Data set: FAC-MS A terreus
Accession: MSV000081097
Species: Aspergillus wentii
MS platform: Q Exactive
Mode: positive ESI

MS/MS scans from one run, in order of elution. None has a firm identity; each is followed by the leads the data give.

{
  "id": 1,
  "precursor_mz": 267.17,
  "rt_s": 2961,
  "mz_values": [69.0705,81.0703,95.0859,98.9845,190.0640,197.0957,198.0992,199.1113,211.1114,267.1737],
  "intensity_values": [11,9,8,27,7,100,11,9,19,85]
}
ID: Low-mass fragments fit 95.0859 C7H11+. Formula: undetermined. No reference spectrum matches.

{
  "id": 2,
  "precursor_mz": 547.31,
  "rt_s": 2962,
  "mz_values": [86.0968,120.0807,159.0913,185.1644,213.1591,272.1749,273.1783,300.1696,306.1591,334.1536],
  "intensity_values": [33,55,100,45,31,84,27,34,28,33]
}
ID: Low-mass fragments fit 159.0913 C10H11N2+, 120.0807 C8H10N+. Often a marker: 159.0913 (tryptophan immonium), 120.0807 (phenylalanine immonium); isomers are possible. Formula: undetermined. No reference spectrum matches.

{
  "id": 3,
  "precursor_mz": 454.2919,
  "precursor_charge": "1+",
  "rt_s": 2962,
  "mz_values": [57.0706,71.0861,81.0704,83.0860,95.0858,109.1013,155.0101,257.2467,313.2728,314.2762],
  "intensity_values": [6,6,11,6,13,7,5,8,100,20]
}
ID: Low-mass fragments fit 109.1013 C8H13+, 95.0858 C7H11+. Formula: undetermined. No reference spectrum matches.

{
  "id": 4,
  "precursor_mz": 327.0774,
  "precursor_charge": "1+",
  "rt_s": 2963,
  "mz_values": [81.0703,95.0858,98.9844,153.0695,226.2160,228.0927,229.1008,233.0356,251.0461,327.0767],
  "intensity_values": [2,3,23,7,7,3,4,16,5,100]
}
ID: Low-mass fragments fit 95.0858 C7H11+. Formula: undetermined. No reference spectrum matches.

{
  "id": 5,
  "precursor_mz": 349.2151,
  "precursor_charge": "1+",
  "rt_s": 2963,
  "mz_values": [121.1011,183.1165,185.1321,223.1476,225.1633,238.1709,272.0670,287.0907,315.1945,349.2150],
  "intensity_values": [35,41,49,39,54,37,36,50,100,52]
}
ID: Formula: undetermined. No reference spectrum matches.

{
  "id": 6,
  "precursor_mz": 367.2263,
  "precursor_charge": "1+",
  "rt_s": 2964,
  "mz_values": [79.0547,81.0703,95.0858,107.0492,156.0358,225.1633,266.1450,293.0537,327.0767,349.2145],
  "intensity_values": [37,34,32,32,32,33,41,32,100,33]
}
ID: Low-mass fragments fit 107.0492 C7H7O+, 95.0858 C7H11+. Formula: undetermined. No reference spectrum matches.

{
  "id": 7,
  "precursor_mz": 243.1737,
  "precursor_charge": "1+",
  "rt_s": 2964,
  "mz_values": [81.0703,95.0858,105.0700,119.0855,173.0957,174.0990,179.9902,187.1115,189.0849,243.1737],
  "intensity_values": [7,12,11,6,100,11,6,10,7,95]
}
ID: Low-mass fragments fit 119.0855 C9H11+, 105.0700 C8H9+, 95.0858 C7H11+. Formula: undetermined. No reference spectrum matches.

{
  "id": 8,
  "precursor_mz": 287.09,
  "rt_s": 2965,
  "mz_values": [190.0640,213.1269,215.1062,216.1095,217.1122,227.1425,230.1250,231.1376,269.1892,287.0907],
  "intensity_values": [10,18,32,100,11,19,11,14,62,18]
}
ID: Formula: undetermined. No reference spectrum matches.

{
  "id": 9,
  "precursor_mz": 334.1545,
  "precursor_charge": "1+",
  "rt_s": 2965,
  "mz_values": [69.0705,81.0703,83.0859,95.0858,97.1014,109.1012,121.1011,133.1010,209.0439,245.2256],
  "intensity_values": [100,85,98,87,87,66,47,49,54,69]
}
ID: Low-mass fragments fit 133.1010 C10H13+, 109.1012 C8H13+, 97.1014 C7H13+, 95.0858 C7H11+. Formula: undetermined. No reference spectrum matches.

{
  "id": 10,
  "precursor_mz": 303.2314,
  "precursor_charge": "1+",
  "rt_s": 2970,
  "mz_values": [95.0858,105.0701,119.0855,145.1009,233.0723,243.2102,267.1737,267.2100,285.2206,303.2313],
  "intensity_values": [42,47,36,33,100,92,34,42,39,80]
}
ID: Low-mass fragments fit 145.1009 C11H13+, 119.0855 C9H11+, 105.0701 C8H9+, 95.0858 C7H11+. Formula: undetermined. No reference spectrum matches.

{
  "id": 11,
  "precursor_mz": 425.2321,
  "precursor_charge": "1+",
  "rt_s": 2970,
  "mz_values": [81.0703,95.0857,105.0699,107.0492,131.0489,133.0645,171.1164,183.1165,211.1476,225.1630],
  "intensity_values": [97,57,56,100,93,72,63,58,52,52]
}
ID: Low-mass fragments fit 171.1164 C13H15+, 107.0492 C7H7O+, 105.0699 C8H9+, 95.0857 C7H11+. Formula: undetermined. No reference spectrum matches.

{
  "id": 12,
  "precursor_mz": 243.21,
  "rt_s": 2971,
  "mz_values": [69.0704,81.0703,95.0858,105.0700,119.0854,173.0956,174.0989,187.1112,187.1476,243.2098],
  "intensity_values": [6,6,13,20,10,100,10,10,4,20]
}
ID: Low-mass fragments fit 119.0854 C9H11+, 105.0700 C8H9+, 95.0858 C7H11+. Formula: undetermined. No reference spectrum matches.

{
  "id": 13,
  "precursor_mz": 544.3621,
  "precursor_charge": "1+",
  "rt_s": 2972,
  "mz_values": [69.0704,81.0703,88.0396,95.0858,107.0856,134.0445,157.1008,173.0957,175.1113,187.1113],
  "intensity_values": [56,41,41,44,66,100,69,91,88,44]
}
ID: Low-mass fragments fit 157.1008 C12H13+, 107.0856 C8H11+, 95.0858 C7H11+, 88.0396 C3H6NO2+. Formula: undetermined. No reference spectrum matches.

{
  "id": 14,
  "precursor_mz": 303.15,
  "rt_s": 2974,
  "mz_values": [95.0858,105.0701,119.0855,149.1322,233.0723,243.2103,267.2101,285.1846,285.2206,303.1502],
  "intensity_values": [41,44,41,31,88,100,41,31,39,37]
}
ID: Low-mass fragments fit 149.1322 C11H17+, 119.0855 C9H11+, 105.0701 C8H9+, 95.0858 C7H11+. Formula: undetermined. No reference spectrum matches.

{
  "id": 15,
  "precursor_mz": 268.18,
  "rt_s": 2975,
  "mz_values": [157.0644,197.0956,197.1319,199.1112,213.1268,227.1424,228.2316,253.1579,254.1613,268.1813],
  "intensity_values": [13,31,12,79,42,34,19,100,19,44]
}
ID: Formula: undetermined. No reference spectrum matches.

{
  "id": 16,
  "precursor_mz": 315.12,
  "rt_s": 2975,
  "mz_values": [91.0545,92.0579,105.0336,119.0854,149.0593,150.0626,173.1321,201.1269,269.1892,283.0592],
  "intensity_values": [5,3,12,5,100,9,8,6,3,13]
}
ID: Low-mass fragments fit 173.1321 C13H17+, 119.0854 C9H11+, 91.0545 C7H7+. Formula: undetermined. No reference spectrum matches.

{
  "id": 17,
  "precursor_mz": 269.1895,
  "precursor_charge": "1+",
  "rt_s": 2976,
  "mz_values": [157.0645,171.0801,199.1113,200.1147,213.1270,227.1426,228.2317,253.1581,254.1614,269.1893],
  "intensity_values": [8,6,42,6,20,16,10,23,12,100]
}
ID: Formula: undetermined. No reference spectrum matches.

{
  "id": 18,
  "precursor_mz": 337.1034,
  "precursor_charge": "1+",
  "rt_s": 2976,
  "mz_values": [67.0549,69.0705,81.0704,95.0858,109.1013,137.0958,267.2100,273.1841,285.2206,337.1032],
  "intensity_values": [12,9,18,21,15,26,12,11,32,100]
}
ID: Low-mass fragments fit 137.0958 C9H13O+, 109.1013 C8H13+, 95.0858 C7H11+. Formula: undetermined. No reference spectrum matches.

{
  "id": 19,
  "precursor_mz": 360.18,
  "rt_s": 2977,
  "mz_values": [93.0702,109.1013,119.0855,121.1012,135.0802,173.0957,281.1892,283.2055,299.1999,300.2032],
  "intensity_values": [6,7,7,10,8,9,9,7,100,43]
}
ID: Low-mass fragments fit 135.0802 C9H11O+, 119.0855 C9H11+, 109.1013 C8H13+, 93.0702 C7H9+. Formula: undetermined. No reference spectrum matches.

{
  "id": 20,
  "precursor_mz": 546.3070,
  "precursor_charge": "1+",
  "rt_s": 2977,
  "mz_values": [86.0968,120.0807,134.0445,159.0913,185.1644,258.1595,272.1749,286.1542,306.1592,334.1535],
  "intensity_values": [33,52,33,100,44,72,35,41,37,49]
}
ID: Low-mass fragments fit 159.0913 C10H11N2+, 120.0807 C8H10N+. Often a marker: 159.0913 (tryptophan immonium), 120.0807 (phenylalanine immonium); isomers are possible. Formula: undetermined. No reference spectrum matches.

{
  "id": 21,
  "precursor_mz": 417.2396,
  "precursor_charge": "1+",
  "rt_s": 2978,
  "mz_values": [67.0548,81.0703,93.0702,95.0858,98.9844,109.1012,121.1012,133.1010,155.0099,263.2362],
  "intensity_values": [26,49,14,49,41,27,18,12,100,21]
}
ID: Low-mass fragments fit 133.1010 C10H13+, 109.1012 C8H13+, 95.0858 C7H11+, 93.0702 C7H9+. Formula: undetermined. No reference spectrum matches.

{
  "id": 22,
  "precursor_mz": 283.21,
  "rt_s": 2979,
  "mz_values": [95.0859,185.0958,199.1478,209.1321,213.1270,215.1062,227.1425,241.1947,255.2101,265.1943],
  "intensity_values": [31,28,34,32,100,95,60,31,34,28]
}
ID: Formula: undetermined. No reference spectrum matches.

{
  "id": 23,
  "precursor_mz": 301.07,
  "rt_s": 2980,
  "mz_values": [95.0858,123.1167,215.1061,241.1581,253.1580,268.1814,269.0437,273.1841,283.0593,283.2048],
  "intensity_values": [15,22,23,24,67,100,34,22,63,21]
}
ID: Low-mass fragments fit 95.0858 C7H11+. Formula: undetermined. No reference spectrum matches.

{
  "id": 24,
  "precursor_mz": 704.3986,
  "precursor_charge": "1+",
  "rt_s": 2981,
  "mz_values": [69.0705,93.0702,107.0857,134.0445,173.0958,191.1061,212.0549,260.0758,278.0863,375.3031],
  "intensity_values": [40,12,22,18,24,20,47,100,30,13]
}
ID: Low-mass fragments fit 107.0857 C8H11+, 93.0702 C7H9+. Formula: undetermined. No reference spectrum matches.

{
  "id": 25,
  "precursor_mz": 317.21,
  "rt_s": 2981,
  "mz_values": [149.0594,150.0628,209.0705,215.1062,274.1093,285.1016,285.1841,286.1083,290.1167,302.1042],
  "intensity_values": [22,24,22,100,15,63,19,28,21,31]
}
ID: Formula: undetermined. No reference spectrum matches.

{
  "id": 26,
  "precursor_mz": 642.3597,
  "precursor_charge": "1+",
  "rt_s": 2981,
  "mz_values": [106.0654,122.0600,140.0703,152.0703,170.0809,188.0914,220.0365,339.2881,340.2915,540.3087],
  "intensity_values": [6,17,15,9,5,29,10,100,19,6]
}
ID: Low-mass fragments fit 152.0703 C8H10NO2+, 140.0703 C7H10NO2+, 122.0600 C7H8NO+, 106.0654 C7H8N+. Formula: undetermined. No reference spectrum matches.

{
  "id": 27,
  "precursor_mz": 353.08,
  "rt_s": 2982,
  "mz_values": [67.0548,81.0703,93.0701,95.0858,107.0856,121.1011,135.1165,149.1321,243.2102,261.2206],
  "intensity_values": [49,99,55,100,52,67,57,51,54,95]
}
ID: Low-mass fragments fit 149.1321 C11H17+, 135.1165 C10H15+, 107.0856 C8H11+, 95.0858 C7H11+, 93.0701 C7H9+. Formula: undetermined. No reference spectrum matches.

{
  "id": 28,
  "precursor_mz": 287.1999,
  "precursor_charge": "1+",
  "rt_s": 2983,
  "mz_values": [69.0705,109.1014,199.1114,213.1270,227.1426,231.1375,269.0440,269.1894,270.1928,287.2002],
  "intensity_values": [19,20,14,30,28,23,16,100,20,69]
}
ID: Low-mass fragments fit 109.1014 C8H13+. Formula: undetermined. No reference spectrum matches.

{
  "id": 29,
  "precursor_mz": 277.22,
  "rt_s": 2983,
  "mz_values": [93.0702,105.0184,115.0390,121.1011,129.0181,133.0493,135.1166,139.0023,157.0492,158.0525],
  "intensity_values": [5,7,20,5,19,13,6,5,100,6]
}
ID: Formula: undetermined. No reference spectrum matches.

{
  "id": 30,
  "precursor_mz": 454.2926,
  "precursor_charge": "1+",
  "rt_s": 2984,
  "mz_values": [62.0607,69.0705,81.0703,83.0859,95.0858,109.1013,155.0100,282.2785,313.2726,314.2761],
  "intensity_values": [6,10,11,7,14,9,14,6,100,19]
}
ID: Low-mass fragments fit 109.1013 C8H13+, 95.0858 C7H11+. Formula: undetermined. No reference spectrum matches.
